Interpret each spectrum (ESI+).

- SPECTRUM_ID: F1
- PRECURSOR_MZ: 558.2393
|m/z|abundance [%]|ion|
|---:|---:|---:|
|378.1405|10|C15H24NO10+ loss of C7H16O5|
|231.0501|10|C9H11O7+|
|221.1225|5||
|220.1193|100|C9H18NO5+|
|205.0899|5||
|204.0875|47|C8H14NO5+|
|202.1083|22|C9H16NO4+|
|187.0786|5||
|186.0775|41|C8H12NO4+|
|184.0980|9|C9H14NO3+|
|168.0660|9|C8H10NO3+|
|144.0665|29|C6H10NO3+|
|138.0557|15|C7H8NO2+|
|136.0619|17|C4H10NO4+|
|126.0565|31|C6H8NO2+|
|120.0806|4|C8H10N+|
|98.0605|4|C5H8NO+|
|90.0569|4|C3H8NO2+|
Call: C22H40NO15+; most likely C22H39NO15 as [M+H]+. No structure assigned. A better scan would help confirm this. tR 0.5 min.

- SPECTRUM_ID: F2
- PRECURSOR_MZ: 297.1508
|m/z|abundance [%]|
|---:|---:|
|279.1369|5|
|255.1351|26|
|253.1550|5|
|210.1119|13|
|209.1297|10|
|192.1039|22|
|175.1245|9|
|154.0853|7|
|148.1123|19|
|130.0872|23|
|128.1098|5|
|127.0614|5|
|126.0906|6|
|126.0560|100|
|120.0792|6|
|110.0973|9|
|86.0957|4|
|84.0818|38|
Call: Small ions: 110.0973 C7H12N+, 84.0818 C5H10N+. No confident formula. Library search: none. tR 0.7 min.

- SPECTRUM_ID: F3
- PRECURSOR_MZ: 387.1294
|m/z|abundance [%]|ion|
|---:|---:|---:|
|363.0089|4||
|344.9938|5||
|311.0221|4||
|283.0440|7||
|265.0410|12||
|249.0761|13|C13H13O5+ loss of C4H10O5|
|247.0319|6||
|231.0628|11||
|229.0171|4||
|193.0878|27|C11H13O3+ loss of C6H10O7|
|175.0772|6|C11H11O2+|
|166.0740|6||
|149.0616|4|C9H9O2+|
|145.0615|4||
|134.0687|10||
|133.0650|100|C9H9O+|
|132.0452|5||
|107.0501|11|C7H7O+|
Call: Tentative composition C17H23O10+. tR 1.3 min.
Chance of each structure for C17H22O10 [M+H]+: 17% O=C(CCC(O)Cc1cccc(O)c1)OC1OC(C(=O)O)C(O)C(O)C1O; 83% none of these

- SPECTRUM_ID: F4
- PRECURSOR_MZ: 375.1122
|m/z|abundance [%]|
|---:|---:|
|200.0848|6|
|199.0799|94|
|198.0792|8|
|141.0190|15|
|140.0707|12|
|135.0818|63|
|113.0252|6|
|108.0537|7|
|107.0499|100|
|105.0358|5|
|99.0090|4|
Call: Mass differences fit C6H8O6 to 199.0799. Small ions: 113.0252 C5H5O3+. No confident formula. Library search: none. tR 1.5 min.

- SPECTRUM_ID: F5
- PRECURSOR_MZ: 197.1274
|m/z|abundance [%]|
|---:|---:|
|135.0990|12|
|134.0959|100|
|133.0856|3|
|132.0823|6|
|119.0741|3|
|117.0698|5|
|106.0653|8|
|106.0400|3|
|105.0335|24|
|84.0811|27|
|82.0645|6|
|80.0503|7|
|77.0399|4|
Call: The ion is C10H17N2O2+. tR 1.7 min.

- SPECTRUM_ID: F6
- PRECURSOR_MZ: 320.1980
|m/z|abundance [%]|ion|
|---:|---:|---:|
|320.1979|100|precursor|
|278.1888|31|C15H24N3O2+ loss of C2H2O|
|277.2127|7||
|276.2091|61|C16H26N3O+ loss of CO2|
|274.1930|7|C16H24N3O+ loss of CH2O2|
|234.1694|6||
|233.1661|55|C14H21N2O+ loss of C3H5NO2|
|232.1814|23|C14H22N3+ loss of C3H4O3|
|217.1740|10||
|215.1529|6||
|175.1238|6|C11H15N2+ loss of C6H11NO3|
|162.1162|17||
|162.0941|6||
|161.1070|7||
|149.1081|22|C9H13N2+ loss of C8H13NO3|
|148.1080|7|C5H14N3O2+ loss of C12H12O|
|146.0996|13||
|134.0984|8|C9H12N+ loss of C8H14N2O3|
Call: C17H26N3O3+; most likely C17H25N3O3 as [M+H]+. No structure assigned. tR 2.2 min.

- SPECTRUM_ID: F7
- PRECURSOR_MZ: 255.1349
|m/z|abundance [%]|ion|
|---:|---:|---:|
|238.1078|29|C12H16NO4+ loss of NH3|
|213.1195|6||
|193.1034|6||
|192.1018|100|C11H14NO2+ loss of CH5NO2|
|174.0983|7||
|168.1052|29||
|168.0507|5||
|167.0394|7||
|166.0845|6||
|164.0726|41|C9H10NO2+ loss of C3H9NO2|
|150.0926|17|C9H12NO+ loss of C3H7NO3|
|140.0527|6||
|130.0855|17||
|126.0610|5||
|122.0620|10|C7H8NO+ loss of C5H11NO3|
|85.0838|9||
|84.0817|52|C5H10N+ loss of C7H9NO4|
|84.0451|11|C4H6NO+ loss of C8H13NO3|
Call: C12H19N2O4+; most likely C12H18N2O4 as [M+H]+. No structure assigned. Class: Carboxylic acids and derivatives. tR 2.4 min.
Chance of each structure for C12H18N2O4 [M+H]+: 26% Pyridosine, Cc1cc(=O)c(O)cn1CCCCC(N)C(=O)O; 3% 6-(2-acetyl-3-hydroxypyrrol-1-yl)-2-aminohexanoic acid, CC(=O)c1c(O)ccn1CCCCC(N)C(=O)O; 71% none of these

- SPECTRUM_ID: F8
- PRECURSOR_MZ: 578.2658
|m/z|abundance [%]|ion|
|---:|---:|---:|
|407.1903|100||
|386.2099|5||
|385.2070|26|C16H33O10+ loss of C6H11NO6|
|349.1869|8|C16H29O8+|
|339.2035|4|C15H31O8+|
|319.1272|27|C10H23O11+|
|279.1424|4|C19H19O2+|
|221.1398|4|C10H21O5+|
|191.0919|6|C8H15O5+|
|177.1133|15|C8H17O4+|
|175.0981|7|C8H15O4+|
|163.0977|4|C7H15O4+|
|147.0664|8|C6H11O4+|
|133.0871|27|C6H13O3+|
|131.0708|9|C6H11O3+|
|103.0400|35|C4H7O3+|
|89.0608|13|C4H9O2+|
|87.0454|6|C4H7O2+|
Call: C22H44NO16+; most likely C22H40O16 as [M+NH4]+. No structure assigned. tR 2.8 min.

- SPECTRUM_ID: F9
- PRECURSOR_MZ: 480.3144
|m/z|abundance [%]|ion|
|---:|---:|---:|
|480.3159|41|precursor|
|478.2903|4||
|451.1562|5||
|401.3629|11||
|400.3574|43|C27H46NO+ loss of SO3|
|383.3521|31||
|382.3486|100|C27H44N+ loss of H2O4S|
|381.3361|4||
|306.2060|5||
|305.1776|7|C18H25O4+ loss of C9H21NS|
|304.1930|8|C18H26NO3+ loss of C9H20OS|
|289.2218|5|C16H33O2S+ loss of C11H13NO2|
|271.2061|16|C19H27O+|
|253.1955|14|C19H25+|
|199.1457|4||
|173.1341|4||
|149.0962|4|C10H13O+|
|141.0198|5|C6H5O4+|
Call: C27H46NO4S+; most likely C27H45NO4S as [M+H]+. No structure assigned. tR 4.5 min.

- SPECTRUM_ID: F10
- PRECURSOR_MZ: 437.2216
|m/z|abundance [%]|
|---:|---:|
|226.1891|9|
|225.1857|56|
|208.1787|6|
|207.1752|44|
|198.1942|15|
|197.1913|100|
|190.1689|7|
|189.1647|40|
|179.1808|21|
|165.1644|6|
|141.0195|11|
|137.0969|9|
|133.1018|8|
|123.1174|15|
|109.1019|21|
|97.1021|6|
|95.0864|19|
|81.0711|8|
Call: Small ions: 123.1174 C9H15+, 109.1019 C8H13+, 97.1021 C7H13+, 95.0864 C7H11+, 81.0711 C6H9+. Tentative formulas, best first: C23H33O8+ (score 0.15, explains 85%). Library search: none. tR 4.5 min.

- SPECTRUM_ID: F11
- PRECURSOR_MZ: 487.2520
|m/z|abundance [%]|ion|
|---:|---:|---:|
|487.2500|7|precursor|
|312.2234|21||
|311.2208|100|C16H32NaO4+ loss of C6H8O6|
|279.2326|16||
|278.2160|4||
|277.2141|7|C16H30NaO2+|
|255.2090|6||
|250.1796|4||
|199.0228|5|C6H8NaO6+|
|173.1350|4||
|161.1317|6||
|159.1173|3||
|147.1194|4||
|133.1006|3||
|121.1031|4||
|119.0887|4||
|107.0850|6||
|95.0904|4||
Call: C22H40NaO10+; most likely C22H40O10 as [M+Na]+. No structure assigned. Another ion of the same compound would help confirm this. tR 5.0 min.

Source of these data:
Organism or sample type: Homo sapiens
MS platform: maXis
Treatment: after probiotic supplement
Material: urine
Method: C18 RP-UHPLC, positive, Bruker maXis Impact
Clinical group: pregnant
Dataset: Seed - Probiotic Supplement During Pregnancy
